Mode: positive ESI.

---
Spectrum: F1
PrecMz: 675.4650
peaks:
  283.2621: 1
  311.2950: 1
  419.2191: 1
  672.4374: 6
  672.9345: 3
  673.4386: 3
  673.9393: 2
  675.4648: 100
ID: Ion formula probably C34H68NaO11+. Eluted at 590 s.

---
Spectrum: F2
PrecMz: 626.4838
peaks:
  133.0863: 6  # C6H13O3+
  144.0761: 2
  177.1118: 2
  283.2633: 100  # C18H35O2+
  284.2670: 20
  285.2687: 3
  311.2963: 3
ID: Likely CCCCCCCCCCCCCCCC(=O)OCCOCCOCCOCCOCCOCCOCCOCCO or a close isomer (C32H64O10, [M+NH4]+). Class: Fatty Acyls. Eluted at 593 s.
Ranked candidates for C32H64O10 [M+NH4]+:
  78% CCCCCCCCCCCCCCCC(=O)OCCOCCOCCOCCOCCOCCOCCOCCO
  22% other

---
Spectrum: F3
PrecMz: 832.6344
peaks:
  111.1169: 13  # C8H15+
  117.0904: 10  # C6H13O2+
  125.1341: 10  # C9H17+
  131.0684: 10  # C6H11O3+
  133.0858: 100  # C6H13O3+
  134.0894: 10
  135.1048: 7
  155.1784: 9  # C11H23+
  161.1159: 8  # C8H17O3+
  169.1960: 10  # C12H25+
  175.0961: 13  # C8H15O4+
  177.1120: 82  # C8H17O4+
  178.1163: 8
  221.1393: 29  # C10H21O5+
  225.2566: 18  # C16H33+
  265.1656: 16  # C12H25O6+
  269.2863: 13  # C18H37O+
  283.2632: 9  # C18H35O2+
  309.1905: 16  # C14H29O7+
  310.1927: 7
  313.3089: 20  # C20H41O2+
  314.3152: 11
  353.2128: 7
  357.3382: 16  # C22H45O3+
  591.3568: 9  # C26H55O14+
  815.6093: 23  # C42H87O14+ loss of NH3
  816.6044: 18  # C41H86NO14+ loss of CH4
  817.6078: 8
  832.6351: 84  # C42H90NO14+ precursor
ID: C42H90NO14+; most likely C42H86O14 as [M+NH4]+. No structure assigned. Eluted at 610 s.
Ranked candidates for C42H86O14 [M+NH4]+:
  26% CCCCCCCCCCCCCCCCOCCOCCOCCOCCOCCOCCOCCOCCOCCOCCOCCOCCOCCO
  74% other

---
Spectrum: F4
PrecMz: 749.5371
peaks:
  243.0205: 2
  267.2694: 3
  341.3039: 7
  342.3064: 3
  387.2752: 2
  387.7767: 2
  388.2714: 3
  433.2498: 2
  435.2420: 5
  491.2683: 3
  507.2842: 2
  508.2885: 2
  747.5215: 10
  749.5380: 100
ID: Ion formula probably C38H78NaO12+. This ion alone may not settle the call. Eluted at 618 s.

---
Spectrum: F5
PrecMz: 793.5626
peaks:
  133.0873: 1  # C6H13O3+
  177.1136: 1  # C8H17O4+
  791.5439: 1
  793.5643: 100  # C40H82NaO13+ precursor
ID: Ion formula probably C40H82NaO13+. Eluted at 612 s.
Ranked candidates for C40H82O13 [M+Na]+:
  36% CCCCCCCCCCCCCCCCOCCOCCOCCOCCOCCOCCOCCOCCOCCOCCOCCOCCO
  64% other

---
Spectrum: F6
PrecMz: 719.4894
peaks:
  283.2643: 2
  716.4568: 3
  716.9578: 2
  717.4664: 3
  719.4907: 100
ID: Ion formula probably C36H72NaO12+. A better scan would help confirm this. Eluted at 589 s.

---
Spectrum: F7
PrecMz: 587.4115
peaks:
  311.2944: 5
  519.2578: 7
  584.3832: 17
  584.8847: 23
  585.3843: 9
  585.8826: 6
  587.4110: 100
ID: Ion formula C30H60NaO9+; adduct and structure open. This ion alone may not settle the call. Eluted at 598 s.

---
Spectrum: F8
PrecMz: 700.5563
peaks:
  111.1167: 5  # C8H15+
  113.1328: 9  # C8H17+
  117.0909: 7  # C6H13O2+
  127.1486: 5  # C9H19+
  131.0697: 5  # C6H11O3+
  133.0860: 100  # C6H13O3+
  134.0893: 12
  141.1640: 5  # C10H21+
  155.1795: 6  # C11H23+
  161.1163: 5  # C8H17O3+
  169.1945: 9  # C12H25+
  175.0955: 8  # C8H15O4+
  177.1118: 82  # C8H17O4+
  178.1141: 7
  183.2092: 4
  221.1373: 26  # C10H21O5+
  222.1421: 4
  225.2580: 12  # C16H33+
  226.2652: 5
  239.1484: 4  # C10H23O6+
  265.1635: 16  # C12H25O6+
  266.1680: 4
  269.2813: 6  # C18H37O+
  283.1743: 6  # C12H27O7+
  309.1885: 10  # C14H29O7+
  311.2953: 11  # C20H39O2+
  312.2962: 5
  313.3089: 29  # C20H41O2+
  357.3354: 17  # C22H45O3+
  371.2259: 5
  459.2789: 15  # C20H43O11+
  460.2784: 5  # C19H42NO11+
  639.4977: 4
  683.5288: 34  # C36H75O11+ loss of NH3
  684.5304: 13
  700.5548: 46  # C36H78NO11+ precursor
ID: Tentatively CCCCCCCCCCCCCCCCOCCOCCOCCOCCOCCOCCOCCOCCOCCOCCO or a related isomer (C36H74O11, [M+NH4]+). A better scan would help confirm this. Eluted at 617 s.
Ranked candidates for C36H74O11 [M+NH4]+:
  39% CCCCCCCCCCCCCCCCOCCOCCOCCOCCOCCOCCOCCOCCOCCOCCO
  61% other

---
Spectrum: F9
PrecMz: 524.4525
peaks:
  89.0601: 7
  113.1310: 7  # C8H17+
  117.0931: 4
  127.1477: 9  # C9H19+
  133.0860: 100
  134.0901: 11
  141.1622: 9  # C10H21+
  151.0963: 9  # C6H15O4+
  155.1788: 4
  169.1940: 8  # C12H25+
  175.0954: 5  # C8H15O4+
  177.1123: 93
  178.1167: 8
  183.2116: 5  # C13H27+
  195.1229: 13  # C8H19O5+
  221.1371: 10
  225.2559: 13  # C16H33+
  239.1479: 20  # C10H23O6+
  269.2849: 13  # C18H37O+
  283.1757: 59  # C12H27O7+
  284.1802: 10
  313.3103: 16
  314.3127: 9
  357.3387: 6
  419.3737: 4  # C24H51O5+ loss of C4H11NO2
  463.3957: 7  # C26H55O6+ loss of C2H7NO
  507.4230: 43  # C28H59O7+ loss of NH3
  508.4260: 13
  509.4298: 4
ID: Tentatively CCCCCCCCCCCCCCCCOCCOCCOCCOCCOCCOCCO or a related isomer (C28H58O7, [M+NH4]+). Class: Organooxygen compounds. Eluted at 626 s.
Ranked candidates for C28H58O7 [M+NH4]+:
  41% CCCCCCCCCCCCCCCCOCCOCCOCCOCCOCCOCCO
  59% other

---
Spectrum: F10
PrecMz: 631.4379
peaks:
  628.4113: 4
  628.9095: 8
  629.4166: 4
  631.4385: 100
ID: Ion formula probably C32H64NaO10+. Eluted at 595 s.

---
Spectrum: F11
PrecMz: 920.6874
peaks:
  133.0853: 100  # C6H13O3+
  177.1127: 54  # C8H17O4+
  178.1168: 11
  221.1404: 14
  225.2572: 11  # C16H33+
  313.3065: 18  # C20H41O2+
  353.2192: 15
  920.6931: 52  # C46H98NO16+ precursor
ID: C46H98NO16+; most likely C46H94O16 as [M+NH4]+. No structure assigned. Eluted at 607 s.
Ranked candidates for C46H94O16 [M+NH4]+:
  22% CCCCCCCCCCCCCCCCOCCOCCOCCOCCOCCOCCOCCOCCOCCOCCOCCOCCOCCOCCOCCO
  78% other

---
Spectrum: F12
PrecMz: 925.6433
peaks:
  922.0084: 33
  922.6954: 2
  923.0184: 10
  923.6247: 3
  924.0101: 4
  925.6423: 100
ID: Ion formula probably C46H94NaO16+. This ion alone may not settle the call. Eluted at 607 s.

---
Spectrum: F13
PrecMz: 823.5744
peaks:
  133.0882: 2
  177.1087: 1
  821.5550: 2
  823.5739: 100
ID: Ion formula probably C41H84NaO14+. This ion alone may not settle the call. Eluted at 583 s.

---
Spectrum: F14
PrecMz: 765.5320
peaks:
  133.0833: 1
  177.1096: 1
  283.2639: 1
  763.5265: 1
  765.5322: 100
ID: Ion formula C38H78NaO13+; adduct and structure open. This ion alone may not settle the call. Eluted at 557 s.

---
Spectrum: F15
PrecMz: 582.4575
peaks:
  133.0849: 3
  134.0874: 2
  144.0771: 2
  166.0904: 2
  177.1113: 4  # C8H17O4+
  283.2634: 100  # C18H35O2+
  284.2671: 19
  285.2693: 3
  377.2127: 3
ID: Likely CCCCCCCCCCCCCCCC(=O)OCCOCCOCCOCCOCCOCCOCCO or a close isomer (C30H60O9, [M+NH4]+). Class: Fatty Acyls. Eluted at 595 s.
Ranked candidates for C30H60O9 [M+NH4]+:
  74% CCCCCCCCCCCCCCCC(=O)OCCOCCOCCOCCOCCOCCOCCO
  26% other

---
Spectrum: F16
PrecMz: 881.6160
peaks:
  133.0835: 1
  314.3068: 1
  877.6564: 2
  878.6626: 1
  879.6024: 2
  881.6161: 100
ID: Ion formula probably C44H90NaO15+. This ion alone may not settle the call. Eluted at 608 s.

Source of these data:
Species named by the depositors: Homo sapiens
Instrument: maXis
This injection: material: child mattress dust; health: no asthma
Title: Mattress Dust
Tags: asthma
MassIVE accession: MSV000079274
